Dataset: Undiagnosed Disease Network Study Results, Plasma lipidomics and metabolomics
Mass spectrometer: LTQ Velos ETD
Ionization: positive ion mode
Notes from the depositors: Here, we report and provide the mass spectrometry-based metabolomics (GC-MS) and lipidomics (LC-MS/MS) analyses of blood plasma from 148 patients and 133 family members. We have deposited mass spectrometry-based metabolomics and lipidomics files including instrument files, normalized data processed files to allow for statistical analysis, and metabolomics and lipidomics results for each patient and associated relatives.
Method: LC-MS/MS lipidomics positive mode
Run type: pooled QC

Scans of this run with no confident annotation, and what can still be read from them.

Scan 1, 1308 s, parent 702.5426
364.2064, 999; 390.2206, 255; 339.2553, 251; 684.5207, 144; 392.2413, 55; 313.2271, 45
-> Composition C39H77NO7P+; not identified further. A better scan would help confirm this.

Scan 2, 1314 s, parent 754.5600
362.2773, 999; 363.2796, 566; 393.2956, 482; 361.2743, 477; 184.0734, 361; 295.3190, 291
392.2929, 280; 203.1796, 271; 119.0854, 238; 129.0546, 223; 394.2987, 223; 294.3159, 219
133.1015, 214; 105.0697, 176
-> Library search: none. No formula scored well. By mass alone: 133.1015 C10H13+, 129.0546 C6H9O3+, 119.0854 C9H11+.

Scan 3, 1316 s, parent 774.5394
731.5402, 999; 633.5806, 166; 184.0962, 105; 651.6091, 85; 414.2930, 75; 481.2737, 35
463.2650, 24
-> Best ion formula, uncertain: C43H78NNaO7P+. A better scan would help confirm this.

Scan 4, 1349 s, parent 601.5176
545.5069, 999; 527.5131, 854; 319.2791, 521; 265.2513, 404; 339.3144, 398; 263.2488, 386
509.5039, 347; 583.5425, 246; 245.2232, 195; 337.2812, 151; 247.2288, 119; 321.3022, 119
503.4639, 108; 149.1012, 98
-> Best ion formula, uncertain: C39H69O4+. A better scan would help confirm this. Much of the strong signal is not assigned to this ion.

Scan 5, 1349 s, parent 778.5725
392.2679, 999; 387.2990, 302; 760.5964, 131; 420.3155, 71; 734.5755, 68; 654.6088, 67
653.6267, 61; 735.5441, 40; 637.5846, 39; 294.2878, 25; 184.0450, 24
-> Composition C45H81NO7P+; not identified further. Likely class: Glycerophospholipids. A better scan would help confirm this. Confidence 0.96.

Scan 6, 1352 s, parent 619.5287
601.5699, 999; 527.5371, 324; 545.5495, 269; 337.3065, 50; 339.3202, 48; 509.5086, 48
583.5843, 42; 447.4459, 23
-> Best ion formula, uncertain: C39H71O5+. A better scan would help confirm this. Much of the strong signal is not assigned to this ion.

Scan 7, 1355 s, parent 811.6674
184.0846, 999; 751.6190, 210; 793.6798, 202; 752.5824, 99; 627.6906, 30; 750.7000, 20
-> Likely the lipid SM 42:3;O2 (C47H91N2O6P, [M+H]+). A better scan would help confirm this. Confidence 0.74.

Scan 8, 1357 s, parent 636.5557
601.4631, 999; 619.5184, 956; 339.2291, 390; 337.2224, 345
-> Best ion formula, uncertain: C39H74NO5+. A better scan would help confirm this.

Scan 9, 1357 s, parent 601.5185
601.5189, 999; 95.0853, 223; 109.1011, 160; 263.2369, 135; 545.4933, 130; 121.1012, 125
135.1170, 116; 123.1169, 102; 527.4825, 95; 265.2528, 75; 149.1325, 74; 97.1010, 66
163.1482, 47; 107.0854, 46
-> C39H69O4+; most likely C39H70O5 as [M+H-H2O]+. No structure assigned. Confidence 0.85.

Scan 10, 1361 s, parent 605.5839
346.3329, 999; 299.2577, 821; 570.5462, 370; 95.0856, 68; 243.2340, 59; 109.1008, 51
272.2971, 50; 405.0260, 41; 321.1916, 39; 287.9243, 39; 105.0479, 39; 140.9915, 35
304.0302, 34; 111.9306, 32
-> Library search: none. No formula scored well. Neutral losses: H2O + NH3 to 570.5462. By mass alone: 109.1008 C8H13+, 95.0856 C7H11+.

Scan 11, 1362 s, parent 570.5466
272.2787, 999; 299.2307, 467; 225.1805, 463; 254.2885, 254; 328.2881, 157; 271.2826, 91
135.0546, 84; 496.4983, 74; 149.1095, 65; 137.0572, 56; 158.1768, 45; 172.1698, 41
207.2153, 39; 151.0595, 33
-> Best ion formula, uncertain: C35H72NO4+. A better scan would help confirm this. Much of the strong signal is not assigned to this ion.

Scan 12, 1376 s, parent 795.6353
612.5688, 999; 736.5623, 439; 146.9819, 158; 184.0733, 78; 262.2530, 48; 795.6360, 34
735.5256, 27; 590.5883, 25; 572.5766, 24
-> C44H89N2NaO6P+; most likely C44H89N2O6P as [M+Na]+. No structure assigned. Likely class: Sphingolipids. Confidence 0.76.

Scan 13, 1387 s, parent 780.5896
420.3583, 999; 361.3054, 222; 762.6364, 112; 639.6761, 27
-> Best ion formula, uncertain: C45H83NO7P+. Likely class: Glycerophospholipids. A better scan would help confirm this. Confidence 0.88.

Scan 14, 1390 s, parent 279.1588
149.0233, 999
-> C16H23O4+; most likely C16H22O4 as [M+H]+. No structure assigned. Likely class: Benzene and substituted derivatives. A better scan would help confirm this. Confidence 0.85.
Chance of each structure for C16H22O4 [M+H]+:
Dibutyl phthalate, CCCCOC(=O)c1ccccc1C(=O)OCCCC (0.27)
Diisobutyl phthalate, CC(C)COC(=O)c1ccccc1C(=O)OCC(C)C (0.08)
Octyl hydrogen phthalate, CCCCCCCCOC(=O)c1ccccc1C(=O)O (0.06)
none of these (0.59)

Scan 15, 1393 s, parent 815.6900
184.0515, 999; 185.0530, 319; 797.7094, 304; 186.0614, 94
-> Tentatively the lipid SM 42:2;O2 (C47H93N2O6P, [M+H]+). What was isolated is the M+2 isotope of that ion. Confidence 0.62.

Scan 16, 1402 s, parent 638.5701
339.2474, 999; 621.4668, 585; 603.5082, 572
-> Composition C39H76NO5+; not identified further. A better scan would help confirm this. Much of the strong signal is not assigned to this ion.

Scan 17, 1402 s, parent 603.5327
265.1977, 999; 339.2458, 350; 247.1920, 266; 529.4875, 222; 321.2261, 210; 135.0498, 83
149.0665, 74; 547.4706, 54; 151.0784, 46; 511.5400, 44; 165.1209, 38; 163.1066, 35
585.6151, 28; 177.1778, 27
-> Composition C39H71O4+; not identified further. A better scan would help confirm this.

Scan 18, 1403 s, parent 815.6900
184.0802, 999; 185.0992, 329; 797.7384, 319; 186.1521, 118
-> Best ion formula, uncertain: C47H94N2O6P+. What was isolated is the M+2 isotope of that ion.

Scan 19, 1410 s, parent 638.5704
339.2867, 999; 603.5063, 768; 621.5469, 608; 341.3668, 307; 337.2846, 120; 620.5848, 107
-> Best ion formula, uncertain: C39H76NO5+.

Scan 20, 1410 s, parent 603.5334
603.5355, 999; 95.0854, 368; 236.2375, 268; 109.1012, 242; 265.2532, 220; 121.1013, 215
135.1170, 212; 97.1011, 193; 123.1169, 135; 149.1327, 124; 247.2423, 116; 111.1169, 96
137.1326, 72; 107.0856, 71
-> C39H71O4+; most likely C39H72O5 as [M+H-H2O]+. No structure assigned. Likely class: Glycerolipids. Confidence 0.87.

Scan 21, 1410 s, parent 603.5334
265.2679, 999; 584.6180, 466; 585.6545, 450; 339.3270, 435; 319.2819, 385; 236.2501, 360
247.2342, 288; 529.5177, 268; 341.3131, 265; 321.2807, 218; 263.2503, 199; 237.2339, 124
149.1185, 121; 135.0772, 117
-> Best ion formula, uncertain: C39H71O4+.

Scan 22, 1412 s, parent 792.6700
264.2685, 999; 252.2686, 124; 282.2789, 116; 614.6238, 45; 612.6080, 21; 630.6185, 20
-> Likely the lipid HexCer 42:2;O2 (C48H91NO8, [M+H-H2O]+). Confidence 0.82.

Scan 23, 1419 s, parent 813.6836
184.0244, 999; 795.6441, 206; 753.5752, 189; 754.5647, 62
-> Best ion formula, uncertain: C47H94N2O6P+.

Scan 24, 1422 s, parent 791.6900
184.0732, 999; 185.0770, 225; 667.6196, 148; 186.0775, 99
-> Tentatively the lipid SM 40:0;O2 (C45H93N2O6P, [M+H]+). What was isolated is the M+2 isotope of that ion. Confidence 0.63.

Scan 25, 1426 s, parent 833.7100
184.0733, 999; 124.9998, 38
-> Tentatively the lipid SM 42:0;O3 (C47H97N2O7P, [M+H]+). Confidence 0.58.

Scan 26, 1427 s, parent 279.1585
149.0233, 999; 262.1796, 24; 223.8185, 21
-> C16H23O4+; most likely C16H22O4 as [M+H]+. No structure assigned. Likely class: Benzene and substituted derivatives. Confidence 0.88.
Chance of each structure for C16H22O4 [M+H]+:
Dibutyl phthalate, CCCCOC(=O)c1ccccc1C(=O)OCCCC (0.29)
Diisobutyl phthalate, CC(C)COC(=O)c1ccccc1C(=O)OCC(C)C (0.09)
Octyl hydrogen phthalate, CCCCCCCCOC(=O)c1ccccc1C(=O)O (0.07)
none of these (0.55)

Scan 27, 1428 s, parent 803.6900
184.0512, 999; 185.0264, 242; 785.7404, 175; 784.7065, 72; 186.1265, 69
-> Best ion formula, uncertain: C46H94N2O6P+. What was isolated is the M+2 isotope of that ion. Confidence 0.52.

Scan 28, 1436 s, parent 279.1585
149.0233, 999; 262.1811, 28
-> C16H23O4+; most likely C16H22O4 as [M+H]+. No structure assigned. Likely class: Benzene and substituted derivatives. Confidence 0.84.
Chance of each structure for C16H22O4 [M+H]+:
Dibutyl phthalate, CCCCOC(=O)c1ccccc1C(=O)OCCCC (0.29)
Diisobutyl phthalate, CC(C)COC(=O)c1ccccc1C(=O)OCC(C)C (0.09)
Octyl hydrogen phthalate, CCCCCCCCOC(=O)c1ccccc1C(=O)O (0.07)
none of these (0.55)

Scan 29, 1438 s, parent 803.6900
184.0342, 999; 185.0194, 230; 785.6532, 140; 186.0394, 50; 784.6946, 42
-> Best ion formula, uncertain: C46H94N2O6P+. What was isolated is the M+2 isotope of that ion.
